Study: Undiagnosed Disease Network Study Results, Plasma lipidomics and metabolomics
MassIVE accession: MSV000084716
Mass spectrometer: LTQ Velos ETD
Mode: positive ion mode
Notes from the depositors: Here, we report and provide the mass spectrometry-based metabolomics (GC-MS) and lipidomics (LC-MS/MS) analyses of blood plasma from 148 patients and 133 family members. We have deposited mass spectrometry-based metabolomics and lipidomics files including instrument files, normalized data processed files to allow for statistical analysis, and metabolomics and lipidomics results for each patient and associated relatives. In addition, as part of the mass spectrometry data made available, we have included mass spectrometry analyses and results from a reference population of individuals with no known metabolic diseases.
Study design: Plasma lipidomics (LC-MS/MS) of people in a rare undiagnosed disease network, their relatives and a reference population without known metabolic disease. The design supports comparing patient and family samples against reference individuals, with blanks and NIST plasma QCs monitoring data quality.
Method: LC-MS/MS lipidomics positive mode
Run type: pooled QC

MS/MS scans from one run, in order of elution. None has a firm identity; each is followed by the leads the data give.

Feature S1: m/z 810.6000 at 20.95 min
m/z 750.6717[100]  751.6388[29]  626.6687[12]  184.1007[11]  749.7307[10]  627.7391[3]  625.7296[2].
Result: Tentative composition C46H85NO8P+. This scan alone may not settle the call. Much of the strong signal is not assigned to this ion.

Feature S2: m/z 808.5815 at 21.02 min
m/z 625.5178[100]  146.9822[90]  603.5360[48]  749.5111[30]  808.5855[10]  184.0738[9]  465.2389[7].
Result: C44H84NNaO8P+; most likely C44H84NO8P as [M+Na]+. No structure assigned. Class: Glycerophospholipids.

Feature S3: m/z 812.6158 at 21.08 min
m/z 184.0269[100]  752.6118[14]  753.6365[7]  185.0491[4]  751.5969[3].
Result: Tentative composition C46H87NO8P+.

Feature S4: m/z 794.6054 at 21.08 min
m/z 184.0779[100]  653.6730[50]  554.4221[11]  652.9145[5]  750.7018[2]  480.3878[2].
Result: Tentative composition C46H85NO7P+. Much of the strong signal is not assigned to this ion.

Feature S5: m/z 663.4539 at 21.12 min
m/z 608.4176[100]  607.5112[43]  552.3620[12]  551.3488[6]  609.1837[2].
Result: [M+H]+ of C42H63O4P, probably Tris(2,4-di-tert-butylphenyl)phosphate, CC(C)(C)c1ccc(OP(=O)(Oc2ccc(C(C)(C)C)cc2C(C)(C)C)Oc2ccc(C(C)(C)C)cc2C(C)(C)C)c(C(C)(C)C)c1. Class: Organic phosphoric acids and derivatives. This scan alone may not settle the call.
Candidates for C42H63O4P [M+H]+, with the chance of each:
Tris(2,4-di-tert-butylphenyl)phosphate, CC(C)(C)c1ccc(OP(=O)(Oc2ccc(C(C)(C)C)cc2C(C)(C)C)Oc2ccc(C(C)(C)C)cc2C(C)(C)C)c(C(C)(C)C)c1 78%
other 22%

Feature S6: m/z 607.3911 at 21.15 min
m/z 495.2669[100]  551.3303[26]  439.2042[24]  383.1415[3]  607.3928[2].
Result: C38H56O4P+; most likely C38H55O4P as [M+H]+. No structure assigned. Class: Organic phosphoric acids and derivatives.
Candidates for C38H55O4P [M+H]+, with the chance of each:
CC(C)(C)c1ccc(OP(=O)(Oc2ccc(C(C)(C)C)cc2C(C)(C)C)Oc2ccc(C(C)(C)C)cc2C(C)(C)C)cc1 (in silico) 16%
(2-tert-butylphenyl) bis(2,4-ditert-butylphenyl) phosphate, CC(C)(C)c1ccc(OP(=O)(Oc2ccccc2C(C)(C)C)Oc2ccc(C(C)(C)C)cc2C(C)(C)C)c(C(C)(C)C)c1 4%
other 80%

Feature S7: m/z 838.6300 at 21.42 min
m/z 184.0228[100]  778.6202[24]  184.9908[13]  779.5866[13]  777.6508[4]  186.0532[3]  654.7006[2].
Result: Tentatively the lipid PC 38:1 (C46H90NO8P, [M+Na]+).

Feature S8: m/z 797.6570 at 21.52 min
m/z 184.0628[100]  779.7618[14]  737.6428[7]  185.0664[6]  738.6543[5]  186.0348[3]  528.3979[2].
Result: Tentative composition C46H90N2O6P+. This scan alone may not settle the call.

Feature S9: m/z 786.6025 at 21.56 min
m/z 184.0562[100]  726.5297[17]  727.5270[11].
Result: Tentative composition C44H85NO8P+. This scan alone may not settle the call.

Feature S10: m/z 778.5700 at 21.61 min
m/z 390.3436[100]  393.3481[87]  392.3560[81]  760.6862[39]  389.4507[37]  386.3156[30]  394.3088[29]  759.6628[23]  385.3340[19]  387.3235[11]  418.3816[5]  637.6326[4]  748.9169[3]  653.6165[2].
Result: Tentative composition C45H79NO7P+. What was isolated is the M+2 isotope of that ion.

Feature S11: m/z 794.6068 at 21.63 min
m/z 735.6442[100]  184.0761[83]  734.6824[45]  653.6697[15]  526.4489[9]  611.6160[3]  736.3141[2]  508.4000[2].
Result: Tentative composition C46H85NO7P+. This scan alone may not settle the call.

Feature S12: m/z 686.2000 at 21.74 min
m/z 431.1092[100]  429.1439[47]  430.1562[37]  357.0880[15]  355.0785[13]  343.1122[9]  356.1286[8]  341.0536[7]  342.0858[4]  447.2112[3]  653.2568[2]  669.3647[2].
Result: Likely siloxane background ion. This scan alone may not settle the call.

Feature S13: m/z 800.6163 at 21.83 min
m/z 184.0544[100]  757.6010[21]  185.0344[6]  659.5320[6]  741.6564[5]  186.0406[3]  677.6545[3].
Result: Ion formula C45H87NO8P+; adduct and structure open. This scan alone may not settle the call. Much of the strong signal is not assigned to this ion.

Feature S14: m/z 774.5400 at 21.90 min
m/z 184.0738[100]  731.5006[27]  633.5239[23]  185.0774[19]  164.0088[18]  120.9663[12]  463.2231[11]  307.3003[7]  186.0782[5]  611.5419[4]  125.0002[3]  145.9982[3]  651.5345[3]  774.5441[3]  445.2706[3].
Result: Tentative composition C43H78NNaO7P+. This scan alone may not settle the call.

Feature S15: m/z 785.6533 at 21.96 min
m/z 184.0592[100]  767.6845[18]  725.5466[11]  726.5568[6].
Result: Tentative composition C45H90N2O6P+.
